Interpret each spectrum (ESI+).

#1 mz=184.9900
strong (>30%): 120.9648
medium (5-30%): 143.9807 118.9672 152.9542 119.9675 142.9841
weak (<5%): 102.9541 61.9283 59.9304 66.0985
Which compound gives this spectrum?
Reads as inorganic or metal-containing ion. Eluted at 9.3 min.

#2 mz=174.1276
strong (>30%): 174.1271 [C12H16N+ (precursor)]
medium (5-30%): 132.0808 [C9H10N+ loss of C3H6] 151.9395 145.0885 [C10H11N+•] 118.9673
weak (<5%): 67.9735
Best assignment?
Tentative composition C12H16N+. Eluted at 9.4 min.
Structure candidates, most likely first: Pentedrone, CCCC(NC)C(=O)c1ccccc1 as [M+H-H2O]+, p=13%; 2-methyl-3-propyl-1H-indole, CCCc1c(C)[nH]c2ccccc12 as [M+H]+, p=6%; not listed, p=81%

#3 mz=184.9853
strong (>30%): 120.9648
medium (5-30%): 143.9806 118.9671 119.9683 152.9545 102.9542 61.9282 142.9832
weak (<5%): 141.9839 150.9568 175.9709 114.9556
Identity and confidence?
Reads as inorganic or metal-containing ion. Eluted at 9.6 min.

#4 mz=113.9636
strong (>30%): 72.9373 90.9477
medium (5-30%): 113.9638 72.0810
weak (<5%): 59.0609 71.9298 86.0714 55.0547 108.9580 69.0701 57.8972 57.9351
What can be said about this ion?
Probably not a sample metabolite as such: iron adduct ion, FeC2H4NO+. Eluted at 9.2 min.

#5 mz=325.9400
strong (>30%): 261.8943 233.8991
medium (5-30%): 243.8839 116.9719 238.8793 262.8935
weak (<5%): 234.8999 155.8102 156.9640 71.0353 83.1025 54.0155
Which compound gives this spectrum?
Reads as inorganic or metal-containing ion. Eluted at 9.6 min.

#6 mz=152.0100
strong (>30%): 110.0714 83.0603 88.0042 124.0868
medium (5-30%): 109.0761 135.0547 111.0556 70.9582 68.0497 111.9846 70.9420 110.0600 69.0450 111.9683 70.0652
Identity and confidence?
Low-mass fragments fit 68.0497 C4H6N+. Formula: undetermined. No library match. Eluted at 9.3 min.

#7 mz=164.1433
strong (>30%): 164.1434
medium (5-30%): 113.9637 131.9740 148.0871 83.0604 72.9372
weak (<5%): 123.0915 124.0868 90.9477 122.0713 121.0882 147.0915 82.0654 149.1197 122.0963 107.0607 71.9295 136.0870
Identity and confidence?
Reads as inorganic or metal-containing ion. A better scan would help confirm this. Eluted at 9.2 min.

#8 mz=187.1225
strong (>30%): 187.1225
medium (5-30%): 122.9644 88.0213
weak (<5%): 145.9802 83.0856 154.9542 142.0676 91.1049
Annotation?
Tentative composition C12H15N2+. Another ion of the same compound would help confirm this. Eluted at 9.1 min.

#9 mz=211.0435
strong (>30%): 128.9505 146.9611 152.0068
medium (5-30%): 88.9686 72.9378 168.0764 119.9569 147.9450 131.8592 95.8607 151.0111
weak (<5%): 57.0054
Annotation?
Reads as inorganic or metal-containing ion. Eluted at 9.2 min.

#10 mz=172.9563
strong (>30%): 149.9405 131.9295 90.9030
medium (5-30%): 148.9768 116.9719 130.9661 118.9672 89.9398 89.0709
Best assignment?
Reads as inorganic or metal-containing ion. Eluted at 9.3 min.

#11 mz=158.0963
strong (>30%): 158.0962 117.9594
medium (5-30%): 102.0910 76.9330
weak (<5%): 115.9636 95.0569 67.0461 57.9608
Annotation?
Reads as inorganic or metal-containing ion. A better scan would help confirm this. Eluted at 9.5 min.

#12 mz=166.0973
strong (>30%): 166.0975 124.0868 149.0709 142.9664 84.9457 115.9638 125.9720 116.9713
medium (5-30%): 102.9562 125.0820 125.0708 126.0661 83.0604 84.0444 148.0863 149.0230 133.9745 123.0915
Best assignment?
Composition C8H12N3O+; not identified further. Eluted at 9.5 min.

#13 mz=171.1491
strong (>30%): 171.1490 [C9H19N2O+ (precursor)] 89.0709 [C3H9N2O+ loss of C6H10] 72.0446 [C3H6NO+ loss of C6H13N] 72.9374
medium (5-30%): 147.9690 116.9719 83.0855 [C6H11+ loss of C3H8N2O] 148.9768 129.9583 90.9476 88.9320 99.9479 92.0494 [C6H6N+ loss of C3H13NO] 125.9614 130.9662
weak (<5%): 55.0548 [C4H7+] 106.9424 93.0571
Best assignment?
Tentatively 3-Cyclohexyl-1,1-dimethylurea, CN(C)C(=O)NC1CCCCC1 (C9H18N2O, [M+H]+). Eluted at 9.3 min.
Structure candidates for C9H18N2O [M+H]+, most likely first: 3-Cyclohexyl-1,1-dimethylurea, CN(C)C(=O)NC1CCCCC1, p=59%; not listed, p=41%

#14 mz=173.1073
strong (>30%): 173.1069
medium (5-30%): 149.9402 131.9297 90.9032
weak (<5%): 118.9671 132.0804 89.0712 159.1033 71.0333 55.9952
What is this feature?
Reads as inorganic or metal-containing ion. Eluted at 9.3 min.

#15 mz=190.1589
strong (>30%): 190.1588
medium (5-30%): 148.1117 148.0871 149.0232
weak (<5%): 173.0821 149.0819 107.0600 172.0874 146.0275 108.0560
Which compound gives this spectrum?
Composition C13H20N+; not identified further. A better scan would help confirm this. Eluted at 9.2 min.

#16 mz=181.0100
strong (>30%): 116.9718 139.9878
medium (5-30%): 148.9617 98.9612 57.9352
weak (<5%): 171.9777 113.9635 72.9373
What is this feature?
Reads as inorganic or metal-containing ion. Eluted at 9.2 min.

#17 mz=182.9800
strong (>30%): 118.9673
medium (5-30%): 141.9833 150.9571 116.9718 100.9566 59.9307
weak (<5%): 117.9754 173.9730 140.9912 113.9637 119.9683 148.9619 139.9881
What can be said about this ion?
Reads as inorganic or metal-containing ion. Eluted at 9.1 min.

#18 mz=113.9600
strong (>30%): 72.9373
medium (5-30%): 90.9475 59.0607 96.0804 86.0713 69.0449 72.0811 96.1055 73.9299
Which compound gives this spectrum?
Reads as inorganic or metal-containing ion. Eluted at 9.4 min.

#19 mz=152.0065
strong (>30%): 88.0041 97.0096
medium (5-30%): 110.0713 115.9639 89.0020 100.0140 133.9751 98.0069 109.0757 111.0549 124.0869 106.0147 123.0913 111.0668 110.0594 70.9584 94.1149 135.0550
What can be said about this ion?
Formula: undetermined. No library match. Eluted at 9.5 min.

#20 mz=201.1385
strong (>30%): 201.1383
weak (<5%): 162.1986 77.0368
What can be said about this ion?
Composition C13H17N2+; not identified further. A better scan would help confirm this. Eluted at 9.3 min.

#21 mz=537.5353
strong (>30%): 282.2791 [C18H36NO+]
medium (5-30%): 281.2947 [C18H37N2+] 299.3054 [C18H39N2O+] 333.1509 283.2817 309.8954 397.7093 69.9798 69.9760 63.0075 62.0440
Annotation?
[M+H]+ of C34H68N2O2; a weak lead is N-[2-(hexadecanoylamino)ethyl]hexadecanamide, CCCCCCCCCCCCCCCC(=O)NCCNC(=O)CCCCCCCCCCCCCCC or something close to it. Class: Fatty Acyls. A better scan would help confirm this. Eluted at 9.3 min.
Structure candidates for C34H68N2O2 [M+H]+, most likely first: N-[2-(hexadecanoylamino)ethyl]hexadecanamide, CCCCCCCCCCCCCCCC(=O)NCCNC(=O)CCCCCCCCCCCCCCC, p=53%; not listed, p=47%

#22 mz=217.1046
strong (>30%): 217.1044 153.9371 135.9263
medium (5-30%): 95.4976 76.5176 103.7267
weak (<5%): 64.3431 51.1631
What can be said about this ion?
Reads as inorganic or metal-containing ion. A better scan would help confirm this. Eluted at 9.6 min.

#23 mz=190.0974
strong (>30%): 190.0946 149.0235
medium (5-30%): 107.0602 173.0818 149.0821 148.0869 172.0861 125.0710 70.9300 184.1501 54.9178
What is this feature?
Mass differences fit H2O to 172.0861, C2H2O to 148.0869. Low-mass fragments fit 149.0821 C7H9N4+, 148.0869 C8H10N3+, 107.0602 C6H7N2+. Formula: undetermined. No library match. Eluted at 9.3 min.

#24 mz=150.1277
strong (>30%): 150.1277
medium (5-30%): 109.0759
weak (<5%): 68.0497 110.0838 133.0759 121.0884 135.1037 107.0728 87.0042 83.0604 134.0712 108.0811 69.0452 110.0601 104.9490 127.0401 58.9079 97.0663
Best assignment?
Composition C10H16N+; not identified further. Eluted at 9.2 min.

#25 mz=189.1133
strong (>30%): 189.1145 [C10H13N4+ (precursor)] 149.0235
medium (5-30%): 148.0871 [C8H10N3+ loss of C2H3N] 107.0606 [C6H7N2+ loss of C4H6N2] 173.0827 [C9H9N4+ loss of CH4] 172.0872 [C10H10N3+ loss of NH3] 137.8541
weak (<5%): 54.0422
Best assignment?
Composition C10H13N4+; not identified further. Eluted at 9.3 min.

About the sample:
Sample origin: Rattus norvegicus
Acquired on: Q Exactive
Method: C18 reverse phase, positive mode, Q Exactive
Material: cecum
Extract: 50% MeOH
Setting: site MI
Title: CMI - SEED - Cecum Metabolomics
Tags: rat, cecum, SEED, CMI
